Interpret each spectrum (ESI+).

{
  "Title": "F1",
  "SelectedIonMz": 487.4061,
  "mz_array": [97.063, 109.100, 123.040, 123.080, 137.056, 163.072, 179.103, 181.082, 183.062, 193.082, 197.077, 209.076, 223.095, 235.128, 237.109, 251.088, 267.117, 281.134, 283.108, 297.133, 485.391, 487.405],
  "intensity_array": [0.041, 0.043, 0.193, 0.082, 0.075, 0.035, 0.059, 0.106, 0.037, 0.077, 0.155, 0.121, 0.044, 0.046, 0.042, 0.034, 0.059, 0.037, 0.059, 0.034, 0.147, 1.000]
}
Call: Not annotated. Eluted at 9.4 min.

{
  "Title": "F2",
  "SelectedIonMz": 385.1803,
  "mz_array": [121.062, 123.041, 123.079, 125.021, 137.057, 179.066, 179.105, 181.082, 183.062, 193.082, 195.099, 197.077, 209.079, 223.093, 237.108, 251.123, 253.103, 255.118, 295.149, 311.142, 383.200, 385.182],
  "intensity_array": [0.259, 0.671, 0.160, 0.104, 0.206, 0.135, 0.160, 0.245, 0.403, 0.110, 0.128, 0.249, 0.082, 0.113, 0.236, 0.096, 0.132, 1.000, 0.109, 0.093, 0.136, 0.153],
  "ion": ["C6H10NaO+", "C5H8NaO2+", "", "C4H6NaO3+", "C6H10NaO2+", "C8H12NaO3+", "", "C8H14NaO3+", "C7H12NaO4+", "C9H14NaO3+", "C9H16NaO3+", "C8H14NaO4+", "", "C10H16NaO4+", "C11H18NaO4+", "C12H20NaO4+", "C11H18NaO5+", "C11H20NaO5+", "C14H24NaO5+", "", "", "precursor"]
}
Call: Best ion formula, uncertain: C17H30NaO8+. Eluted at 10.8 min.

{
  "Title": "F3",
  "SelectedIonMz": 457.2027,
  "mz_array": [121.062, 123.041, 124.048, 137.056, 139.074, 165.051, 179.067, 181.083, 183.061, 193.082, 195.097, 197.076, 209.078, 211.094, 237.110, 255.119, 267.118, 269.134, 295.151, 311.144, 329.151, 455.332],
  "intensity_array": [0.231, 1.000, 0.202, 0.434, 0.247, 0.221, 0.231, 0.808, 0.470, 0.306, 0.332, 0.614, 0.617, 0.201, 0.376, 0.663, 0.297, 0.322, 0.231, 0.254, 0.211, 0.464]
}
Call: Neutral losses: C6H10O4 to 311.144, C6H10O5 to 295.151. Eluted at 10.9 min.

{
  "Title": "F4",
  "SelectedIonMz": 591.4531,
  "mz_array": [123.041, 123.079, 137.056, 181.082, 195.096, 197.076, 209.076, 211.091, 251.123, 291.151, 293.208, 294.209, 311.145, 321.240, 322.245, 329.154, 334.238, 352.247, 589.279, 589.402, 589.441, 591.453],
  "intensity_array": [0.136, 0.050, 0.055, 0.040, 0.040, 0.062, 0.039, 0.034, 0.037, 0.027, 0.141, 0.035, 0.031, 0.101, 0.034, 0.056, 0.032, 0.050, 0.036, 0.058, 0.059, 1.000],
  "ion": ["C5H8NaO2+", "", "C6H10NaO2+", "C8H14NaO3+", "", "C8H14NaO4+", "C9H14NaO4+", "", "C12H20NaO4+", "", "", "", "", "", "", "", "", "", "", "", "", "precursor"]
}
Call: Best ion formula, uncertain: C34H64NaO6+. This scan alone may not settle the call. Eluted at 8.3 min.
Structure candidates for C34H64O6 [M+Na]+, most likely first: 4,7-di(nonanoyloxy)heptyl nonanoate, CCCCCCCCC(=O)OCCCC(CCCOC(=O)CCCCCCCC)OC(=O)CCCCCCCC: 0.10; something else: 0.90

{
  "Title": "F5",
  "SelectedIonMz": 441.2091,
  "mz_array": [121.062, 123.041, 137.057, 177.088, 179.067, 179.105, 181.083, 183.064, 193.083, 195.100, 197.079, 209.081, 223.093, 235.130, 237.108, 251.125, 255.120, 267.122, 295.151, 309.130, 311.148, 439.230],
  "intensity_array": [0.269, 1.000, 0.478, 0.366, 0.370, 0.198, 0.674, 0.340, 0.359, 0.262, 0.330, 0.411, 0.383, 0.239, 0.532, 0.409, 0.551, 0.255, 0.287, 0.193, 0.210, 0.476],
  "ion": ["C6H10NaO+", "C5H8NaO2+", "C6H10NaO2+", "C9H14NaO2+", "C8H12NaO3+", "", "C8H14NaO3+", "", "C9H14NaO3+", "", "C8H14NaO4+", "", "C10H16NaO4+", "C12H20NaO3+", "C11H18NaO4+", "", "", "", "C14H24NaO5+", "C14H22NaO6+", "", ""]
}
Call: Likely formula C20H34O9 ([M+Na]+, ion C20H34NaO9+). This scan alone may not settle the call. Eluted at 11.3 min.

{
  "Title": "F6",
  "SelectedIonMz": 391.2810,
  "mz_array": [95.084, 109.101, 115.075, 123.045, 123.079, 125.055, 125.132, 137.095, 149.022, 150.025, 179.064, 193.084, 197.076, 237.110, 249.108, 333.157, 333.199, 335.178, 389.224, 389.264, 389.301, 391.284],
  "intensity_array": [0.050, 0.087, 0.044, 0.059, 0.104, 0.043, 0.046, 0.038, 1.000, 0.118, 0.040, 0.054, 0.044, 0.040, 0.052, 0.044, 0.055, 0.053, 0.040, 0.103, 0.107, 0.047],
  "ion": ["C7H11+", "C8H13+", "C6H11O2+", "C7H7O2+", "C8H11O+", "", "C9H17+", "", "C8H5O3+", "", "", "C11H13O3+", "", "C13H17O4+", "", "", "", "", "", "", "", "precursor"]
}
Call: Best ion formula, uncertain: C24H39O4+. Eluted at 9.2 min.

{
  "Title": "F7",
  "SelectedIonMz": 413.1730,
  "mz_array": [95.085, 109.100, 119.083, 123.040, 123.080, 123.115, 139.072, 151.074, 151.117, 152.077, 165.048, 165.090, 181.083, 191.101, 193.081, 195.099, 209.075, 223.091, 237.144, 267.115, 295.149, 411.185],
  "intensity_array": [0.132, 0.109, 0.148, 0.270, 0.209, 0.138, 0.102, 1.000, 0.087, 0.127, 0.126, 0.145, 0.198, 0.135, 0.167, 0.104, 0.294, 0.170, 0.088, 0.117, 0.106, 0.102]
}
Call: Neutral losses: C6H10O4 to 267.115. Eluted at 8.6 min.

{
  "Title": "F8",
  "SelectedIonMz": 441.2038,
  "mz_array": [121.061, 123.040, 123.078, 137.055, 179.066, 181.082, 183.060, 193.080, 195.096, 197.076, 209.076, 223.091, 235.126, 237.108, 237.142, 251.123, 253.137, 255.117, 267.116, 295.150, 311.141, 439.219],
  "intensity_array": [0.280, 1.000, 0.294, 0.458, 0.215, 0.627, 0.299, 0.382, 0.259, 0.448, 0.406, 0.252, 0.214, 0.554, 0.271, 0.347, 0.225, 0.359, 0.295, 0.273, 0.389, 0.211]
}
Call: Best ion formula, uncertain: C20H34NaO9+. This scan alone may not settle the call. Much of the strong signal is not assigned to this ion. Eluted at 10.2 min.

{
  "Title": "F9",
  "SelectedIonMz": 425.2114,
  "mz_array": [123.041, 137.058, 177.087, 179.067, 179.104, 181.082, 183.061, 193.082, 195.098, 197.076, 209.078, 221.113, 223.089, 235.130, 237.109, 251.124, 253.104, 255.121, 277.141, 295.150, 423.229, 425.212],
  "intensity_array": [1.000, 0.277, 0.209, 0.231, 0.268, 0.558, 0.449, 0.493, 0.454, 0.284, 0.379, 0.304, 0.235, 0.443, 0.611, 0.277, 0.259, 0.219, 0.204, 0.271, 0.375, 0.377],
  "ion": ["C5H8NaO2+", "C6H10NaO2+", "C9H14NaO2+", "C8H12NaO3+", "C9H16NaO2+", "C8H14NaO3+", "C7H12NaO4+", "C9H14NaO3+", "C9H16NaO3+", "", "C9H14NaO4+", "C11H18NaO3+", "", "C12H20NaO3+", "C11H18NaO4+", "C12H20NaO4+", "C11H18NaO5+", "", "C14H22NaO4+", "C14H24NaO5+", "", "precursor"]
}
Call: Best ion formula, uncertain: C20H34NaO8+. This scan alone may not settle the call. Eluted at 10.9 min.

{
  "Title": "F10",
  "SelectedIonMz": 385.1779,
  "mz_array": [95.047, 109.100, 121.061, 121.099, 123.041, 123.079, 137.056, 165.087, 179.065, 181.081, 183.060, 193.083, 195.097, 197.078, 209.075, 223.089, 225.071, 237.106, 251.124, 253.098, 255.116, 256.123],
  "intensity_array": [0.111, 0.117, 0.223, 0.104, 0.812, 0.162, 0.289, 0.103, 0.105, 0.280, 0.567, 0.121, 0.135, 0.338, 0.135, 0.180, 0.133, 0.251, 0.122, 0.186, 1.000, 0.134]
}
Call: Ranked ion formulas (unconfirmed): C18H29N2O5S+, score 0.13. Eluted at 10.2 min.

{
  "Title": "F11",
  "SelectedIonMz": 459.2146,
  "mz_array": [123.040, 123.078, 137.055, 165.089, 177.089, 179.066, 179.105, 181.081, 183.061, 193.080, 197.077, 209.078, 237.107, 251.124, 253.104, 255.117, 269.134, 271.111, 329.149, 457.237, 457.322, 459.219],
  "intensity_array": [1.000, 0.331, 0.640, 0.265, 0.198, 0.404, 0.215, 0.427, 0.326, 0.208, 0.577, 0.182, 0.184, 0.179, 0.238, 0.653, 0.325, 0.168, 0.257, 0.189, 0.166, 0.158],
  "ion": ["C5H8NaO2+", "C6H12NaO+", "C6H10NaO2+", "C8H14NaO2+", "", "C8H12NaO3+", "", "", "C7H12NaO4+", "", "C8H14NaO4+", "C9H14NaO4+", "", "C12H20NaO4+", "C11H18NaO5+", "", "C12H22NaO5+", "", "", "", "", "precursor"]
}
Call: Best ion formula, uncertain: C20H36NaO10+. Another ion of the same compound would help confirm this. Eluted at 8.5 min.

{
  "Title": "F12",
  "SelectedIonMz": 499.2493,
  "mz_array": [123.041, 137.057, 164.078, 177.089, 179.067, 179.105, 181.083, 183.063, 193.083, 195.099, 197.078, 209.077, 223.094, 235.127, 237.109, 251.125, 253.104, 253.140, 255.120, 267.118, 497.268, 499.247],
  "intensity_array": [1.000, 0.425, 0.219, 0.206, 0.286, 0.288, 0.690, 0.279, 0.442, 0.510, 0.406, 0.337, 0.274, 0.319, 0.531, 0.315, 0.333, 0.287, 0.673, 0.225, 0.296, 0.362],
  "ion": ["C5H8NaO2+", "C6H10NaO2+", "", "C9H14NaO2+", "C8H12NaO3+", "C9H16NaO2+", "C8H14NaO3+", "C7H12NaO4+", "C9H14NaO3+", "", "C8H14NaO4+", "C9H14NaO4+", "C10H16NaO4+", "", "C11H18NaO4+", "", "", "C12H22NaO4+", "", "", "", "precursor"]
}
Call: Best ion formula, uncertain: C23H40NaO10+. This scan alone may not settle the call. Eluted at 11.1 min.

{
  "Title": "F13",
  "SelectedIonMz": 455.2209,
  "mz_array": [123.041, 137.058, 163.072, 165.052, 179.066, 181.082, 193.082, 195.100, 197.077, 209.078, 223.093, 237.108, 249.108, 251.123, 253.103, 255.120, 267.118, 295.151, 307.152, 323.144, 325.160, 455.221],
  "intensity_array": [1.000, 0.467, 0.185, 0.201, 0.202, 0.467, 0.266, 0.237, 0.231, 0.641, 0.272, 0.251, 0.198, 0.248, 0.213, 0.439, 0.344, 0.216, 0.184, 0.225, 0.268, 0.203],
  "ion": ["C5H8NaO2+", "C6H10NaO2+", "C8H12NaO2+", "C7H10NaO3+", "C8H12NaO3+", "C8H14NaO3+", "C9H14NaO3+", "", "C8H14NaO4+", "C9H14NaO4+", "C10H16NaO4+", "C11H18NaO4+", "C12H18NaO4+", "C12H20NaO4+", "C11H18NaO5+", "", "C12H20NaO5+", "C14H24NaO5+", "C15H24NaO5+", "C15H24NaO6+", "C15H26NaO6+", "precursor"]
}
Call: Likely formula C21H36O9 ([M+Na]+, ion C21H36NaO9+). This scan alone may not settle the call. Eluted at 10.9 min.

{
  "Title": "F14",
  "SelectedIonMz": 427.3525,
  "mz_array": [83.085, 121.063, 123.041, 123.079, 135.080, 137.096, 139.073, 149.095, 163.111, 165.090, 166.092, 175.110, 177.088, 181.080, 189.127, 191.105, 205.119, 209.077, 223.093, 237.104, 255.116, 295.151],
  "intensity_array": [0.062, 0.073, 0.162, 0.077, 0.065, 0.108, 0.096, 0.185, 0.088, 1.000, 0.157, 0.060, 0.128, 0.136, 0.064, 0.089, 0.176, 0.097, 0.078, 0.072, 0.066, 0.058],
  "ion": ["C6H11+", "C8H9O+", "", "C8H11O+", "C9H11O+", "C9H13O+", "", "C10H13O+", "C11H15O+", "C10H13O2+", "", "C12H15O+", "", "", "C13H17O+", "C12H15O2+", "", "", "", "", "", ""]
}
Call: Likely formula C29H46O2 ([M+H]+, ion C29H47O2+). This scan alone may not settle the call. Eluted at 8.2 min.
Structure candidates for C29H46O2 [M+H]+, most likely first: CC(C)=CCCC(C)=CCCC(C)CCCC1(C)CCc2c(C)c(O)c(C)c(C)c2O1: 0.10; Cc1c(C)c2c(c(C)c1O)CCC(C)(CCCC(C)CC=CC(C)C=CCC(C)C)O2: 0.03; something else: 0.87

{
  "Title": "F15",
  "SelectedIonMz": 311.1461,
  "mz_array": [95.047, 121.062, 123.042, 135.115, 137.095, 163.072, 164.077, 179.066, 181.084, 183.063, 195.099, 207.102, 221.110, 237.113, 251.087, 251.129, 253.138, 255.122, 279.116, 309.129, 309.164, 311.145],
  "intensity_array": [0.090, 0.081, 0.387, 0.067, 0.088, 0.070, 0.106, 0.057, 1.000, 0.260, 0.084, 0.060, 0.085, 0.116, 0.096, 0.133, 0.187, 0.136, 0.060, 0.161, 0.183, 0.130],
  "ion": ["C4H8NaO+", "C6H10NaO+", "C5H8NaO2+", "", "", "C8H12NaO2+", "", "", "C8H14NaO3+", "C7H12NaO4+", "C9H16NaO3+", "", "", "", "C11H16NaO5+", "C14H19O4+", "", "", "", "", "", "precursor"]
}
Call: Best ion formula, uncertain: C14H24NaO6+. This spectrum alone may not be enough to confirm it. Eluted at 11.2 min.

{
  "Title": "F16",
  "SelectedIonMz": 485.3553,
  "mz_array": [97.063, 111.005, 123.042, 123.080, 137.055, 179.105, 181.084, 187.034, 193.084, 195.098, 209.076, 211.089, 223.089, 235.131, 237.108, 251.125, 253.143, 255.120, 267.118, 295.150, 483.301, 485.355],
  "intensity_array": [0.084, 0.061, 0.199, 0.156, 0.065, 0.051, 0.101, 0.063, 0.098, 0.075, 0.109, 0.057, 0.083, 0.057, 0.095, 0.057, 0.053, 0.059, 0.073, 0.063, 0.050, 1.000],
  "ion": ["", "C3H4NaO3+", "C5H8NaO2+", "", "", "", "C8H14NaO3+", "", "", "C9H16NaO3+", "", "", "", "", "C11H18NaO4+", "C12H20NaO4+", "", "", "", "", "", "precursor"]
}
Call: Likely formula C29H50O4 ([M+Na]+, ion C29H50NaO4+). Class: Prenol lipids. Another ion of the same compound would help confirm this. Eluted at 8.2 min.

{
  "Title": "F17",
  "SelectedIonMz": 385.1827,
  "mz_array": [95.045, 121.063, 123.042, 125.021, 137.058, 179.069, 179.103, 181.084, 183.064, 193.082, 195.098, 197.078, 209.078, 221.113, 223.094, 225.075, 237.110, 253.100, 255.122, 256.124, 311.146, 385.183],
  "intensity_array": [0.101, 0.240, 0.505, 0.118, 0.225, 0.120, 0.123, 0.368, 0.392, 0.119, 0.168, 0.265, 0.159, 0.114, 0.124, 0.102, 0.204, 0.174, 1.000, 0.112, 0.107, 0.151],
  "ion": ["C4H8NaO+", "C6H10NaO+", "C5H8NaO2+", "C4H6NaO3+", "", "", "C9H16NaO2+", "", "", "C9H14NaO3+", "C9H16NaO3+", "C8H14NaO4+", "C9H14NaO4+", "C11H18NaO3+", "C10H16NaO4+", "C9H14NaO5+", "C11H18NaO4+", "", "", "", "", "precursor"]
}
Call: Best ion formula, uncertain: C17H30NaO8+. Eluted at 11.3 min.

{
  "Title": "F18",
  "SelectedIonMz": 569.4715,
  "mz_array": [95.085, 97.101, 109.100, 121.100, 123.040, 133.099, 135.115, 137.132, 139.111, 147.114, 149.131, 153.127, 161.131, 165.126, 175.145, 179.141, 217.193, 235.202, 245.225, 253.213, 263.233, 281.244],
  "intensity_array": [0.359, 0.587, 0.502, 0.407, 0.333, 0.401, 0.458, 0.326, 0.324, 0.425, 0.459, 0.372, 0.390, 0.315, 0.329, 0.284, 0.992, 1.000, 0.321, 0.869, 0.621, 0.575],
  "ion": ["C7H11+", "C7H13+", "C8H13+", "C9H13+", "", "", "C10H15+", "C10H17+", "C9H15O+", "", "C11H17+", "C10H17O+", "C12H17+", "C11H17O+", "", "", "C16H25+", "", "C18H29+", "C16H29O2+", "", ""]
}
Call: Best ion formula, uncertain: C34H65O6+. Another ion of the same compound would help confirm this. Eluted at 8.3 min.

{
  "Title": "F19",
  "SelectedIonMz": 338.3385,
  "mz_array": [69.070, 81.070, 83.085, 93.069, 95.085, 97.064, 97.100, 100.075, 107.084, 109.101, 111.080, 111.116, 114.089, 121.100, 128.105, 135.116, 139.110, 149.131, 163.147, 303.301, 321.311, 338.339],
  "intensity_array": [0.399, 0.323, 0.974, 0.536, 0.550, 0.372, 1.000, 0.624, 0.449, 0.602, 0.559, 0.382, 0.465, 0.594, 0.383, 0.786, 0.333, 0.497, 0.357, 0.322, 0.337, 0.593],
  "ion": ["C5H9+", "C6H9+", "C6H11+", "C7H9+", "C7H11+", "C6H9O+", "C7H13+", "C5H10NO+", "", "C8H13+", "C7H11O+", "C8H15+", "", "C9H13+", "C7H14NO+", "C10H15+", "C9H15O+", "C11H17+", "C12H19+", "", "", "precursor"]
}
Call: Likely formula C22H43NO ([M+H]+, ion C22H44NO+). This scan alone may not settle the call. Eluted at 9.2 min.

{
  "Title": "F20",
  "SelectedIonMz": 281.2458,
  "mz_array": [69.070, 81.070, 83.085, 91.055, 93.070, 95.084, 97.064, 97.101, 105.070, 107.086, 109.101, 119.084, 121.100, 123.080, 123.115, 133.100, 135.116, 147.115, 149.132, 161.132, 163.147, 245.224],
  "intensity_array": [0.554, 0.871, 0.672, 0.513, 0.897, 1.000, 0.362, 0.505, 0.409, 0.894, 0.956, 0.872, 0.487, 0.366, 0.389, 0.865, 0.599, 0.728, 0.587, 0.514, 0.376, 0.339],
  "ion": ["C5H9+", "C6H9+", "C6H11+", "C7H7+", "C7H9+", "C7H11+", "C6H9O+", "C7H13+", "C8H9+", "C8H11+", "C8H13+", "C9H11+", "C9H13+", "C8H11O+", "C9H15+", "C10H13+", "C10H15+", "C11H15+", "C11H17+", "", "C12H19+", "C18H29+"]
}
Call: Best ion formula, uncertain: C18H33O2+. This scan alone may not settle the call. Eluted at 8.0 min.

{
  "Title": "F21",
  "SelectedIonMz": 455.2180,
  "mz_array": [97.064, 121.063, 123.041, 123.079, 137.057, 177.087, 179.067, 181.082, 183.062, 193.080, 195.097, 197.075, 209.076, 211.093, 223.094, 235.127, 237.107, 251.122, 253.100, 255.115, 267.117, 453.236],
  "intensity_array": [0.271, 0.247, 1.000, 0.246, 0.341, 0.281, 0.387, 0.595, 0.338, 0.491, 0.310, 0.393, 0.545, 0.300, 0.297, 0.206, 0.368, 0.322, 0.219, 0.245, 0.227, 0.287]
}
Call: Ranked ion formulas (unconfirmed): C25H31N2O6+, score 0.11. Eluted at 10.3 min.

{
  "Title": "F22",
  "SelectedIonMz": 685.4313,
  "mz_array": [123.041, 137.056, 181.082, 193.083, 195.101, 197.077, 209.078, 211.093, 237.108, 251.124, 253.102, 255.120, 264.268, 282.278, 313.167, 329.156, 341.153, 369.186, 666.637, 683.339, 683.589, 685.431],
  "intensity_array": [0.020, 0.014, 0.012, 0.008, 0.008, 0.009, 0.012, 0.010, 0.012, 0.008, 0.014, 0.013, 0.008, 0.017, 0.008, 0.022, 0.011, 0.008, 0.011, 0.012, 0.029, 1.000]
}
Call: Best ion formula, uncertain: C42H63NaO4P+. Another ion of the same compound would help confirm this. Eluted at 11.0 min.

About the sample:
Sample origin: Mus musculus
Instrument: maXis
Preparation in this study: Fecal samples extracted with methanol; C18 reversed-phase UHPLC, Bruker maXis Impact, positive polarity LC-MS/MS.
Extract: methanol
Method: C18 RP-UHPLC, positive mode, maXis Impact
Material: feces
Data set: SEED Mouse Fecal
Tags: mouse, fecal, SEED
